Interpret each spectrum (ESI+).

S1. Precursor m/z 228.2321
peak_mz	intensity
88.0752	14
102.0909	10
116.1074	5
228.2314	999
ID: Likely Tetradecanamide, CCCCCCCCCCCCCC(N)=O or a close isomer (C14H29NO, [M+H]+). Eluted at 9.9 min.
Peak formulas, by exact mass: m/z 88.0752 C4H10NO+ | m/z 102.0909 C5H12NO+ | m/z 116.1074 C6H14NO+ | m/z 228.2314 C14H30NO+ precursor
Ranked candidates for C14H29NO [M+H]+: Tetradecanamide, CCCCCCCCCCCCCC(N)=O (0.74) | N-methyltridecanamide, CCCCCCCCCCCCC(=O)NC (0.04) | not listed (0.22)

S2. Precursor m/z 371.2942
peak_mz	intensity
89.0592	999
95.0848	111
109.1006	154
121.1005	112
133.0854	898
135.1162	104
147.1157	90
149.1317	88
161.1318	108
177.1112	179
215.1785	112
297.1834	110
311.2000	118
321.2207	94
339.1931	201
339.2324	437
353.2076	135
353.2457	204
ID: Composition C25H39O2+; not identified further. This scan alone may not settle the call. Eluted at 9.9 min.

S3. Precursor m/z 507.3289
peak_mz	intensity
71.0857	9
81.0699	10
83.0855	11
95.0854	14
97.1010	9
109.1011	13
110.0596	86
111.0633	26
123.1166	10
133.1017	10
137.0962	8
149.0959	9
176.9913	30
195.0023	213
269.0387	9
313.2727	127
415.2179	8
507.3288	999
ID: Composition C27H48NaO7+; not identified further. This ion alone may not settle the call. Eluted at 10.0 min.

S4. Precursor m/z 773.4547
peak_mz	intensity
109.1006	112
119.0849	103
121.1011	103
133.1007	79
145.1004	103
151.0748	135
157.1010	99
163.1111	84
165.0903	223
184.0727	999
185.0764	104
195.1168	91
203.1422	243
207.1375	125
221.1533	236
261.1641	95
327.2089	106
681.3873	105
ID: By mass alone: 163.1111 C11H15O+, 157.1010 C12H13+, 145.1004 C11H13+, 133.1007 C10H13+, 121.1011 C9H13+, 119.0849 C9H11+, 109.1006 C8H13+. Eluted at 10.0 min.

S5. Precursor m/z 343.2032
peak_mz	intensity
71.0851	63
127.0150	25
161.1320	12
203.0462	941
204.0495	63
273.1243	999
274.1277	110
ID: Likely formula C18H31O4P ([M+H]+, ion C18H32O4P+). Eluted at 10.1 min.
Peak formulas, by exact mass: m/z 71.0851 C5H11+ | m/z 203.0462 C8H12O4P+ | m/z 273.1243 C13H22O4P+
Ranked candidates for C18H31O4P [M+H]+: CCC(C)(C)c1ccc(OP(=O)(OC)OC)c(C(C)(C)CC)c1 (in silico) (0.20) | not listed (0.80)

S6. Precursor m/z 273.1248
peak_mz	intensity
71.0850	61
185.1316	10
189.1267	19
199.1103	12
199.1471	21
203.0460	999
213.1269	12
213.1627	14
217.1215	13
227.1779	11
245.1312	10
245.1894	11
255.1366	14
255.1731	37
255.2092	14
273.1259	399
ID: By mass alone: 71.0850 C5H11+. Candidate ion formulas, none certain: C13H22O4P+, score 0.21; C18H18NaO+, score 0.08. Eluted at 10.1 min.

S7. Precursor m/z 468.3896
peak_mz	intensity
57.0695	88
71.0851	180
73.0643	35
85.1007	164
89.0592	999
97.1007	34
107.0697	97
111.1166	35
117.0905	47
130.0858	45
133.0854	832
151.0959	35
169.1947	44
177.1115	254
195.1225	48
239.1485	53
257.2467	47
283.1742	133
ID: [M+NH4]+ of C24H50O7; a weak lead is Hexaethylene glycol monododecyl ether, CCCCCCCCCCCCOCCOCCOCCOCCOCCOCCO or something close to it. Eluted at 10.1 min.
Peak formulas, by exact mass: m/z 57.0695 C4H9+ | m/z 71.0851 C5H11+ | m/z 85.1007 C6H13+ | m/z 107.0697 C4H11O3+ | m/z 117.0905 C6H13O2+ | m/z 169.1947 C12H25+ | m/z 195.1225 C8H19O5+ | m/z 239.1485 C10H23O6+ | m/z 257.2467 C16H33O2+ | m/z 283.1742 C12H27O7+
Ranked candidates for C24H50O7 [M+NH4]+: Hexaethylene glycol monododecyl ether, CCCCCCCCCCCCOCCOCCOCCOCCOCCOCCO (0.56) | not listed (0.44)

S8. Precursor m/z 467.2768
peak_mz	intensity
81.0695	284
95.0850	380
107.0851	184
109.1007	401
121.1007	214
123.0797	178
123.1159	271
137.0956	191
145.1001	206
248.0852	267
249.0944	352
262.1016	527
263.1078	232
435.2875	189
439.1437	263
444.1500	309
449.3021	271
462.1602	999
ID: By mass alone: 145.1001 C11H13+, 137.0956 C9H13O+, 123.1159 C9H15+, 121.1007 C9H13+, 109.1007 C8H13+, 107.0851 C8H11+, 95.0850 C7H11+, 81.0695 C6H9+. Eluted at 10.2 min.

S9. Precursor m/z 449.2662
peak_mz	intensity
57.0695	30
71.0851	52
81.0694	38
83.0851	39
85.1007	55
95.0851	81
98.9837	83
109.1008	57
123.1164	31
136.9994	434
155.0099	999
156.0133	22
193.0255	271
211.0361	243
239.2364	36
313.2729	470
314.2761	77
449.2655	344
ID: Tentative composition C24H42KO5+. This ion alone may not settle the call. Eluted at 10.2 min.
Peak formulas, by exact mass: m/z 71.0851 C5H11+ | m/z 85.1007 C6H13+ | m/z 95.0851 C7H11+ | m/z 98.9837 C2H4KO2+ | m/z 109.1008 C8H13+ | m/z 136.9994 C5H6KO2+ | m/z 155.0099 C5H8KO3+ | m/z 193.0255 C8H10KO3+ | m/z 211.0361 C8H12KO4+ | m/z 313.2729 C19H37O3+ | m/z 449.2655 C24H42KO5+ precursor

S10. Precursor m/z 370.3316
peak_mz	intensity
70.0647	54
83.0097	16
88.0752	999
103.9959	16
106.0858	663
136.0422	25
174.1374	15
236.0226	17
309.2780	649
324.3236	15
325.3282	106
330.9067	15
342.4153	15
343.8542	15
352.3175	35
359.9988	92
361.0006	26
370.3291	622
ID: Probably FA 18:1 amide of diethanolamine, C22H43NO3, as [M+H]+. Eluted at 10.3 min.
Peak formulas, by exact mass: m/z 70.0647 C4H8N+ | m/z 88.0752 C4H10NO+ | m/z 106.0858 C4H12NO2+ | m/z 309.2780 C20H37O2+ | m/z 370.3291 C22H44NO3+ precursor

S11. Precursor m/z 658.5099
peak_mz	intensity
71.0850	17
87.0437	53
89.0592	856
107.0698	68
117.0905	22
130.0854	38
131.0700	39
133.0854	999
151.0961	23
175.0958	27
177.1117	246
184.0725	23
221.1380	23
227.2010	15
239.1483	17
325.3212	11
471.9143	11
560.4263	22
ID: Likely formula C33H68O11 ([M+NH4]+, ion C33H72NO11+). Eluted at 10.3 min.
Peak formulas, by exact mass: m/z 87.0437 C4H7O2+ | m/z 89.0592 C4H9O2+ | m/z 107.0698 C4H11O3+ | m/z 133.0854 C6H13O3+ | m/z 177.1117 C8H17O4+
Ranked candidates for C33H68O11 [M+NH4]+: C13-Alcohol-10-ethoxylate, CCCCCCCCCCCCCOCCOCCOCCOCCOCCOCCOCCOCCOCCOCCO (0.23) | CCCCCCCCCCCC(C)OCCOCCOCCOCCOCCOCCOCCOCCOCCOCCO (0.20) | CC(C)CCCCCCCCCCOCCOCCOCCOCCOCCOCCOCCOCCOCCOCCO (0.05) | not listed (0.52)

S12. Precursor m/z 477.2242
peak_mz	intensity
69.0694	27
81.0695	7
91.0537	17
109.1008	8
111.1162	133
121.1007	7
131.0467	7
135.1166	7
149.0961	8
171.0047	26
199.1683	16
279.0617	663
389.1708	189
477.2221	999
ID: [M+Na]+ of C27H34O6; a weak lead is CC(C)C(=O)OCC(C)(C)C(OC(=O)c1ccccc1C(=O)OCc1ccccc1)C(C)C or something close to it. Likely class: Benzene and substituted derivatives. Eluted at 10.4 min.
Peak formulas, by exact mass: m/z 69.0694 C5H9+ | m/z 111.1162 C8H15+ | m/z 279.0617 C15H12NaO4+ | m/z 389.1708 C23H26NaO4+ | m/z 477.2221 C27H34NaO6+ precursor
Ranked candidates for C27H34O6 [M+Na]+: CC(C)C(=O)OCC(C)(C)C(OC(=O)c1ccccc1C(=O)OCc1ccccc1)C(C)C (0.55) | CCCC(=O)OCC(C)(C)C(OC(=O)c1ccccc1C(=O)OCc1ccccc1)C(C)C (0.08) | CC(C)C(=O)OC(C(C)C)C(C)(C)COC(=O)c1ccccc1C(=O)OCc1ccccc1 (in silico) (0.03) | not listed (0.34)

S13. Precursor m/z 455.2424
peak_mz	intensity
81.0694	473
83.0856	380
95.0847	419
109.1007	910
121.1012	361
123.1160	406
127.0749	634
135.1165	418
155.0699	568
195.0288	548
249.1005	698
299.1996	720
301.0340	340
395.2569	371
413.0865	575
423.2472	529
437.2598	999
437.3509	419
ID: Tentative composition C27H35O6+. This scan alone may not settle the call. Eluted at 10.4 min.
Peak formulas, by exact mass: m/z 81.0694 C6H9+ | m/z 83.0856 C6H11+ | m/z 95.0847 C7H11+ | m/z 109.1007 C8H13+ | m/z 121.1012 C9H13+ | m/z 123.1160 C9H15+ | m/z 127.0749 C7H11O2+ | m/z 135.1165 C10H15+ | m/z 155.0699 C8H11O3+ | m/z 195.0288 C9H7O5+ | m/z 299.1996 C20H27O2+

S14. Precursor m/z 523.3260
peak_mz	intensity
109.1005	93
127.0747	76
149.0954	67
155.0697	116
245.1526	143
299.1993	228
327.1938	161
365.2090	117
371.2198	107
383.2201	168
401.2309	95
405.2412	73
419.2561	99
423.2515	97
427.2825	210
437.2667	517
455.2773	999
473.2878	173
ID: Likely formula C29H46O8 ([M+H]+, ion C29H47O8+). Eluted at 10.5 min.
Peak formulas, by exact mass: m/z 109.1005 C8H13+ | m/z 127.0747 C7H11O2+ | m/z 149.0954 C10H13O+ | m/z 155.0697 C8H11O3+ | m/z 245.1526 C16H21O2+ | m/z 299.1993 C20H27O2+ | m/z 405.2412 C27H33O3+ | m/z 419.2561 C28H35O3+ | m/z 423.2515 C27H35O4+ | m/z 427.2825 C27H39O4+ | m/z 437.2667 C28H37O4+ | m/z 455.2773 C28H39O5+ | m/z 473.2878 C28H41O6+

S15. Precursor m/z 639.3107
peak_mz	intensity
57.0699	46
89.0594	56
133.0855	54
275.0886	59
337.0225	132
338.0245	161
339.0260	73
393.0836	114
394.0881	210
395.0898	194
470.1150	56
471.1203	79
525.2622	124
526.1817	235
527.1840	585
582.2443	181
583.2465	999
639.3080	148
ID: Tentative composition C33H51O8P2+. What was isolated is the M+2 isotope of that ion. Eluted at 10.5 min.

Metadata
Source given for the study: environmental samples
Acquired on: LTQ Orbitrap Elite
Study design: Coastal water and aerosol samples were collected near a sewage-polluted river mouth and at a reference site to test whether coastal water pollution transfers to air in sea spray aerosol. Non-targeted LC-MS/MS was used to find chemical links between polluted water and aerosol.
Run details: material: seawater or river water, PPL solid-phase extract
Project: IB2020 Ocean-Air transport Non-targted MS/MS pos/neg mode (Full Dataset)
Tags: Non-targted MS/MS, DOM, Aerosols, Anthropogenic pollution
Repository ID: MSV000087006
